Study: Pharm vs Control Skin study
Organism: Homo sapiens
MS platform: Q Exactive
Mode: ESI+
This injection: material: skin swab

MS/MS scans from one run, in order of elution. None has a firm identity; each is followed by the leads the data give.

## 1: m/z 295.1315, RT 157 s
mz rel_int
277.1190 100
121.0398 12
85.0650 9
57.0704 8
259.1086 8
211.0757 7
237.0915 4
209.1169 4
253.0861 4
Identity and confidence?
Small ions: 85.0650 C5H9O+, 57.0704 C4H9+.

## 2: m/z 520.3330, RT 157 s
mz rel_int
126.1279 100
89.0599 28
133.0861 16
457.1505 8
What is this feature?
Composition C22H50NO12+; not identified further. This scan alone may not settle the call.

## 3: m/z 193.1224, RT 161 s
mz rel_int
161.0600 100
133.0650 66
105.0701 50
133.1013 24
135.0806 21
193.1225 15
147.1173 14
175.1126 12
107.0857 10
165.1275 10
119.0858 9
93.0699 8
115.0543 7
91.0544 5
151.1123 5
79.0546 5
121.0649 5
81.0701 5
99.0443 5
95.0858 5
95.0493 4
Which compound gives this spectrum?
Mass differences fit H2O to 175.1126, CO to 165.1275, CH2O2 to 147.1173, C2H4O2 to 133.1013. Composition C12H17O2+; not identified further.

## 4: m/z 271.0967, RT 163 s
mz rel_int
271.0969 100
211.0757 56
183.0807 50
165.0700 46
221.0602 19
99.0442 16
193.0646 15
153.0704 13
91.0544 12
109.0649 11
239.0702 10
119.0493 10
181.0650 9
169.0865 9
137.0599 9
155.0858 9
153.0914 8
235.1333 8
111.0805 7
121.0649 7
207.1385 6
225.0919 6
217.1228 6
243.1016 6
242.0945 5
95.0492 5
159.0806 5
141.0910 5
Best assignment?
Mass differences fit CO to 243.1016, CH4O to 239.0702, CH2O2 to 225.0919, C2H4O2 to 211.0757. Tentatively COc1cc(C=Cc2ccc(O)c(C=O)c2)ccc1O or a related isomer (C16H14O4, [M+H]+). Likely class: Stilbenes.
Possible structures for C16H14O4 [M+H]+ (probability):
12% COc1cc(C=Cc2ccc(O)c(C=O)c2)ccc1O
5% COc1cc(C=Cc2ccc(O)cc2)cc(C=O)c1O (in silico)
83% something else

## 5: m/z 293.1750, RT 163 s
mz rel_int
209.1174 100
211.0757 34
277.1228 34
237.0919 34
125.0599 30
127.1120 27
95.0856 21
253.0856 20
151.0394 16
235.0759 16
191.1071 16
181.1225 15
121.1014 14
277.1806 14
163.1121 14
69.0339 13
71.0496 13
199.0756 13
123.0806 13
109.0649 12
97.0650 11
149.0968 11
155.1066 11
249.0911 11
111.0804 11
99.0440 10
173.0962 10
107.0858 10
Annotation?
Tentative composition C17H25O4+. Another ion of the same compound would help confirm this.

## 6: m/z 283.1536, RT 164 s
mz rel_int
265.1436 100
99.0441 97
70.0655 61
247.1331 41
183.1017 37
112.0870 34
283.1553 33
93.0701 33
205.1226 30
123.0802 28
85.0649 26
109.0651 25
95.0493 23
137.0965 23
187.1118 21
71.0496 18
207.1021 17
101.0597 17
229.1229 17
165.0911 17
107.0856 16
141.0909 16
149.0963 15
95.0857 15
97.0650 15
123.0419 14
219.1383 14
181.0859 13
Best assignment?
Mass differences fit H2O to 265.1436, 2 H2O to 247.1331, 3 H2O to 229.1229, C6H10O4 to 137.0965. Small ions: 123.0802 C8H11O+, 112.0870 C5H10N3+, 109.0651 C7H9O+, 99.0441 C5H7O2+, 95.0493 C6H7O+, 93.0701 C7H9+, 85.0649 C5H9O+, 70.0655 C4H8N+. Possible markers: 70.0655 (proline immonium).

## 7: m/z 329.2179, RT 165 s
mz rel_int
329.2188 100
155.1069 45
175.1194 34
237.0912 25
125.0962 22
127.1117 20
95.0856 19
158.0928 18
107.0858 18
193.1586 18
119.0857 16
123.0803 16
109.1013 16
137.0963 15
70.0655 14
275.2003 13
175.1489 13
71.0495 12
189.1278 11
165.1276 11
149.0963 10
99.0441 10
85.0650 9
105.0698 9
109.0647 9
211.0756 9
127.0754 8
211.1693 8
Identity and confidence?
C15H29N4O4+; most likely C15H28N4O4 as [M+H]+. No structure assigned. This scan alone may not settle the call.

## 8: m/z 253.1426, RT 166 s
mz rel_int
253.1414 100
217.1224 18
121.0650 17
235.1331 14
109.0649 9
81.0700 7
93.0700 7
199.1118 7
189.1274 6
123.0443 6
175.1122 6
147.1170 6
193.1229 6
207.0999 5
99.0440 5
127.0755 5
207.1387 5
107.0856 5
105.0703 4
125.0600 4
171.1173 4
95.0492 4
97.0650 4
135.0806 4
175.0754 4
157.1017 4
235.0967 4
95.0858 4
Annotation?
Mass differences fit H2O to 235.1331, 2 H2O to 217.1224, 3 H2O to 199.1118, CH2O2 + H2O to 189.1274. Small ions: 147.1170 C11H15+, 127.0755 C7H11O2+, 123.0443 C7H7O2+, 121.0650 C8H9O+, 109.0649 C7H9O+, 99.0440 C5H7O2+, 93.0700 C7H9+, 81.0700 C6H9+.

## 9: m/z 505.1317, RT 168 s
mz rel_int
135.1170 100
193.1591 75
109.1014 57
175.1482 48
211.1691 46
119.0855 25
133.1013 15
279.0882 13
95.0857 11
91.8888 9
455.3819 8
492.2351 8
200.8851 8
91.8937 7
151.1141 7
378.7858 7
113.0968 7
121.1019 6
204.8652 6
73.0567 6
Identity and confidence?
Tentative composition C22H26NaO12+.

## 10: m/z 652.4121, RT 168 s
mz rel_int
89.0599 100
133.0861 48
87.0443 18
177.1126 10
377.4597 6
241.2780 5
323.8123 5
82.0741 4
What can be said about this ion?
[M+NH4]+ of C28H58O15, probably HO-PEG14-OH, OCCOCCOCCOCCOCCOCCOCCOCCOCCOCCOCCOCCOCCOCCO. Likely class: Organooxygen compounds.
Possible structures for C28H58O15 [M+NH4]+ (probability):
85% HO-PEG14-OH, OCCOCCOCCOCCOCCOCCOCCOCCOCCOCCOCCOCCOCCOCCO
15% something else

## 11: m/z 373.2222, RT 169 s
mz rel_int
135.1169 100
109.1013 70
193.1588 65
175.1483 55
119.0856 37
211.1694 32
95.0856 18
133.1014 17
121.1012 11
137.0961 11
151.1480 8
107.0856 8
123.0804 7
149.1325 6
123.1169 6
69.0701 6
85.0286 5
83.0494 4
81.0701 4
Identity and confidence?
Mass differences fit C6H10O5 to 211.1694, C6H12O6 to 193.1588. C19H33O7+; most likely C19H32O7 as [M+H]+. No structure assigned. Likely class: Fatty Acyls.
Possible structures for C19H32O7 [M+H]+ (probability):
12% CC1=CC(=O)CC(C)(C)C1CCC(C)OC1OC(CO)C(O)C(O)C1O
88% something else

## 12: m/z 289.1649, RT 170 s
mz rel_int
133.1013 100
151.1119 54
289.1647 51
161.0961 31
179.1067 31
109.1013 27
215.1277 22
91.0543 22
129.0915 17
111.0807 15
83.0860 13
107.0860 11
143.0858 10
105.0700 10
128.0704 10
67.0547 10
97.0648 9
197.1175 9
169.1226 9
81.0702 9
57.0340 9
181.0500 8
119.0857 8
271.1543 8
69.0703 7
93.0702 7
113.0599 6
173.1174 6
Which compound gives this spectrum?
Mass differences fit C6H12O6 to 109.1013. Tentatively the lipid MG 11:2;O2 (C14H24O6, [M+H]+).

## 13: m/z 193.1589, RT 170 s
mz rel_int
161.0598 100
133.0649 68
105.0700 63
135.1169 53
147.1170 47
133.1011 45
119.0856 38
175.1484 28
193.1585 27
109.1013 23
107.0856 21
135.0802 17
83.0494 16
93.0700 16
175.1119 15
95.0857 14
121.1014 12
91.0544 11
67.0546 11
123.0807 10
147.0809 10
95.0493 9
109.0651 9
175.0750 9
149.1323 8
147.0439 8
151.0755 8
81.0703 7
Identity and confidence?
Mass differences fit H2O to 175.1484, C2H6O to 147.1170. Composition C13H21O+; not identified further.

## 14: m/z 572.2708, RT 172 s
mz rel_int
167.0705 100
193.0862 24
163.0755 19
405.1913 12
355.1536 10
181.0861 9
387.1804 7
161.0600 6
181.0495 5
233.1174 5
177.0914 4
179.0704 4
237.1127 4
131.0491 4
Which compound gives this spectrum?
Tentatively Ssioriside, COc1cc(CC(CO)C(COC2OCC(O)C(O)C2O)Cc2cc(OC)c(O)c(OC)c2)cc(OC)c1O or a related isomer (C27H38O12, [M+NH4]+).
Possible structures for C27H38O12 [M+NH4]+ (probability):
69% Ssioriside, COc1cc(CC(CO)C(COC2OCC(O)C(O)C2O)Cc2cc(OC)c(O)c(OC)c2)cc(OC)c1O
31% something else

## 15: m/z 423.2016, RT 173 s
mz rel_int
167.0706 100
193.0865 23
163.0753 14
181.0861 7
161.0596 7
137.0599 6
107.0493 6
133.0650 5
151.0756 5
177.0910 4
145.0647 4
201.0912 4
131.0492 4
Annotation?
Tentatively 5,5'-Dimethoxysecoisolariciresinol, COc1cc(CC(CO)C(CO)Cc2cc(OC)c(O)c(OC)c2)cc(OC)c1O (C22H30O8, [M+H]+). Likely class: Dibenzylbutane lignans.
Possible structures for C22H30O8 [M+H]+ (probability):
56% 5,5'-Dimethoxysecoisolariciresinol, COc1cc(CC(CO)C(CO)Cc2cc(OC)c(O)c(OC)c2)cc(OC)c1O
4% COc1cc(CC(O)C(O)CC(O)CCc2cc(OC)c(O)c(OC)c2)ccc1O
40% something else
